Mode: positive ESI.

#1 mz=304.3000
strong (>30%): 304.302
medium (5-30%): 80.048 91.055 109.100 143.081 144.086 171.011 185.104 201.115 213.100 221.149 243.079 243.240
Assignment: Peaks explained: 91.055 C7H7+, 80.048 C5H6N+. The ion is C21H38N+. Retention 456 s.

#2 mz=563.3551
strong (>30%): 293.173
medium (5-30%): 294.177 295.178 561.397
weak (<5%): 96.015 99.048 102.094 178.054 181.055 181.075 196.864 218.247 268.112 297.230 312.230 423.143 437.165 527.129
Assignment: Best ion formula, uncertain: C30H52NaO8+. (p = 0.78). Retention 455 s.

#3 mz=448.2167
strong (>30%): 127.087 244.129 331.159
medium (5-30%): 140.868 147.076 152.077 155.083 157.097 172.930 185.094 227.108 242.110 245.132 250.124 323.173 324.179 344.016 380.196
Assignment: By mass alone: 147.076 C5H11N2O3+, 127.087 C6H11N2O+. No confident formula. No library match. Retention 155 s.

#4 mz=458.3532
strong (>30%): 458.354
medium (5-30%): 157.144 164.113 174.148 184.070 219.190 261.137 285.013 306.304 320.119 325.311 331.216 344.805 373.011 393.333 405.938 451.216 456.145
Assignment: By mass alone: 157.144 C7H17N4+. No confident formula. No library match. Retention 502 s.

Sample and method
Sample origin: Homo sapiens
Mass spectrometer: maXis
Material: mouth rinse
Method: C18 reversed-phase, positive ESI, maXis qTOF
Data set: Cross Sectional CF Sputum Samples
